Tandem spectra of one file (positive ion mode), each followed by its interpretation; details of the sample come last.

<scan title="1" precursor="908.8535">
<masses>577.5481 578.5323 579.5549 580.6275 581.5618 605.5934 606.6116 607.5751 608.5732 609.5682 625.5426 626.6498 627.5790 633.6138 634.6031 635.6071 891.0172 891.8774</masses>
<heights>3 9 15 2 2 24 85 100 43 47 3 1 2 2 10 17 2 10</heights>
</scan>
Tentative composition C57H112NO6+. What was isolated is the M+2 isotope of that ion. Retention 29.3 min.

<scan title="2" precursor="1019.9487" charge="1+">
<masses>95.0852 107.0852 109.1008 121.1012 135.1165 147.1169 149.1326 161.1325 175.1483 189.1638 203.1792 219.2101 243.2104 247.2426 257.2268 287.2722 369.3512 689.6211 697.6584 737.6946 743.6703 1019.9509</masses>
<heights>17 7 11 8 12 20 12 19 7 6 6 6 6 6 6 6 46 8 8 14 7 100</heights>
<label>"C7H11+" "C8H11+" "C8H13+" "C9H13+" "C10H15+" "C11H15+" "C11H17+" "C12H17+" "C13H19+" "C14H21+" "C15H23+" "C16H27+" "C18H27+" "C18H31+" "C19H29+" "C21H35+" "C27H45+" "C48H81O2+" "" "C54H89+" "C52H87O2+" "precursor"</label>
</scan>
Likely formula C72H122O2 ([M+H]+, ion C72H123O2+). A better scan would help confirm this. Confidence 0.70. Retention 29.1 min.
Chance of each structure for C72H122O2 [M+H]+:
  CC(C)CCCC(C)C1CCC2C3CC=C4CC(CCCCCCCCC=CCCCCCCCC(=O)OC5CCC6(C)C(=CCC7C6CCC6(C)C(C(C)CCCC(C)C)CCC76)C5)CCC4(C)C3CCC12C (0.25)
  none of these (0.75)

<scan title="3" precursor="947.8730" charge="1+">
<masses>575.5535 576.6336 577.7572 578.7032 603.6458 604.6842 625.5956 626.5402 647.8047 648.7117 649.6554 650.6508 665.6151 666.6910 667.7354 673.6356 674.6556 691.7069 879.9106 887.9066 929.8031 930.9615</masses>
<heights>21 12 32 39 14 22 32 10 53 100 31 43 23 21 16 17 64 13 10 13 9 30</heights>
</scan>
Tentative composition C59H115N2O6+. A better scan would help confirm this. Retention 29.3 min.

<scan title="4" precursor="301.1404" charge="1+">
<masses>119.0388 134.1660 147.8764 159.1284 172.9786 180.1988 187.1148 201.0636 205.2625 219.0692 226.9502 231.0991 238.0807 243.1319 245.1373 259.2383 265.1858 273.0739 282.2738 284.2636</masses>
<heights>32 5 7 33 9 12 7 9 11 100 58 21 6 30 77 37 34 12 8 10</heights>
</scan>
Tentative composition C16H22NaO4+. A better scan would help confirm this. Retention 29.5 min.

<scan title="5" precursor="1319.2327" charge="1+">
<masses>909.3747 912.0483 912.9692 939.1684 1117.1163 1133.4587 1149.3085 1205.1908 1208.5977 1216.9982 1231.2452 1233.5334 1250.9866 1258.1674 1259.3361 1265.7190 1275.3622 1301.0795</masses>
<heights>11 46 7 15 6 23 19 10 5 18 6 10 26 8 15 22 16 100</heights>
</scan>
Tentative composition C90H160NO4+. This ion alone may not settle the call. Retention 29.3 min.

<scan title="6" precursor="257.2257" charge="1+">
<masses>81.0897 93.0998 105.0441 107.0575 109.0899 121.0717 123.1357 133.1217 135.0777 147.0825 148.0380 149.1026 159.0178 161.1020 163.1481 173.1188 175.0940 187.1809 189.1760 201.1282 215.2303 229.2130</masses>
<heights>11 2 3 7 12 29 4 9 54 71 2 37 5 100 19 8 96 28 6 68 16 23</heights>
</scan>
Composition C19H29+; not identified further. A better scan would help confirm this. Much of the strong signal is not assigned to this ion. Retention 29.2 min.

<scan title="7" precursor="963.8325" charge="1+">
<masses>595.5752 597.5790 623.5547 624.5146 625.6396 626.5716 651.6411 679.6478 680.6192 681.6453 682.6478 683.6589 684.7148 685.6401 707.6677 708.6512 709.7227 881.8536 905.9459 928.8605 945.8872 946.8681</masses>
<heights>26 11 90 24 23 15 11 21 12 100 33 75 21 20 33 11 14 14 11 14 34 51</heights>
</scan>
Composition C61H112NaO6+; not identified further. A better scan would help confirm this. Retention 29.5 min.

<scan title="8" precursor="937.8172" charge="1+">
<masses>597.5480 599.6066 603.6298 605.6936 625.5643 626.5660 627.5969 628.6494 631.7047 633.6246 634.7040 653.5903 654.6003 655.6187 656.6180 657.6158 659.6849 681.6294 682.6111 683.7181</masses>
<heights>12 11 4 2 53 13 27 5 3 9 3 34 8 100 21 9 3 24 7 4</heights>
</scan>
Tentative composition C59H110NaO6+. A better scan would help confirm this. Retention 29.3 min.

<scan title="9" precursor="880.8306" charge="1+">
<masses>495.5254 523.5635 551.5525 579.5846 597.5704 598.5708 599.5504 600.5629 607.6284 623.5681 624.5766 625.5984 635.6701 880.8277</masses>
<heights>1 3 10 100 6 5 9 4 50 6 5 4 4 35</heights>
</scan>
Composition C55H110NO6+; not identified further. Retention 29.4 min.

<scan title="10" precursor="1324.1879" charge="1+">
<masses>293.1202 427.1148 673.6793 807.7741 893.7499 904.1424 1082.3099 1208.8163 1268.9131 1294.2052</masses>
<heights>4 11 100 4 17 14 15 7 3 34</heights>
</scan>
Composition C90H156NaO4+; not identified further. This ion alone may not settle the call. Much of the strong signal is not assigned to this ion. Retention 29.2 min.

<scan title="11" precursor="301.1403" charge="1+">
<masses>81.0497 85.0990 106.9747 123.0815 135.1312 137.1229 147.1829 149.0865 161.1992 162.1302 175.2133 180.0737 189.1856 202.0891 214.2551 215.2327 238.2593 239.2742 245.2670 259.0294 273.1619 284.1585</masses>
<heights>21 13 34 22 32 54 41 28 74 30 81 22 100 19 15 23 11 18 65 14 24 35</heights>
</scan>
Tentative composition C16H22NaO4+. A better scan would help confirm this. Retention 29.0 min.

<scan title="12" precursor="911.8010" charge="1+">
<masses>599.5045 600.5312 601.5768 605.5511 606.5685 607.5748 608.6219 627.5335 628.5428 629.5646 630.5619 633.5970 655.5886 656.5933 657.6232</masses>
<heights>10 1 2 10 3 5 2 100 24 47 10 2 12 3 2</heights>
<label>"" "" "" "C39H73O4+" "" "" "" "C39H72NaO4+" "" "" "" "" "C40H79O6+" "" ""</label>
</scan>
Likely formula C57H108O6 ([M+Na]+, ion C57H108NaO6+). Class: Glycerolipids. A better scan would help confirm this. Confidence 0.81. Retention 29.4 min.

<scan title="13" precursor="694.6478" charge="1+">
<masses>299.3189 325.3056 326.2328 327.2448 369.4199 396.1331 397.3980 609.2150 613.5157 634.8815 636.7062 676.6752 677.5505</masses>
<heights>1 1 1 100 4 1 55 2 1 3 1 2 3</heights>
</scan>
Tentative composition C47H84NO2+. A better scan would help confirm this. Much of the strong signal is not assigned to this ion. Retention 29.0 min.

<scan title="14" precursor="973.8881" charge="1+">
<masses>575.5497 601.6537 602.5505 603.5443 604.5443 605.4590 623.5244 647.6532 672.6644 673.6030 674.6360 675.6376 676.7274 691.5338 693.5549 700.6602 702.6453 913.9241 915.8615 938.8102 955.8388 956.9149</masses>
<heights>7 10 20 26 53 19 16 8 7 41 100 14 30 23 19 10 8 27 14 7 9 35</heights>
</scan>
Tentative composition C61H117N2O6+. This ion alone may not settle the call. Retention 29.4 min.

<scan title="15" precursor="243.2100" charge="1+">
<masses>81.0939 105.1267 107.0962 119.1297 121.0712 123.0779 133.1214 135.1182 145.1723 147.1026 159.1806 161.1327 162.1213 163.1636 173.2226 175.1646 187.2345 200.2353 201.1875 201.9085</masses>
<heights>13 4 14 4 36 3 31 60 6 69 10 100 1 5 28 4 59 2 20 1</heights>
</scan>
Composition C18H27+; not identified further. A better scan would help confirm this. Much of the strong signal is not assigned to this ion. Retention 29.2 min.

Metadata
Mass spectrometer: LTQ Velos ETD
Run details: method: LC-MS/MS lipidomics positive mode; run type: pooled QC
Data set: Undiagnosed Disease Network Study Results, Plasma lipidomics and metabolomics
